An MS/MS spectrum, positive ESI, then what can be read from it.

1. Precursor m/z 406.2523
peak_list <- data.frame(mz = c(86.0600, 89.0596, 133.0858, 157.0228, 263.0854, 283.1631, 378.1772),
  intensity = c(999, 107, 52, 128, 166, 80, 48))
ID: Best ion formula, uncertain: C21H39ClNO4+. What was isolated is the M+2 isotope of that ion. RT = 354 s

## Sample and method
Organism or sample type: Homo sapiens
Acquired on: Q Exactive
Preparation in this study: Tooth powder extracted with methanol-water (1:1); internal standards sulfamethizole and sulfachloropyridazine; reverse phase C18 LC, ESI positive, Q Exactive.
Extract: methanol-water (1:1)
Material: tooth powder
Method: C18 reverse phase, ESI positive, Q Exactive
Clinical group: no disease reported
Data set: phase2 1000 teeth
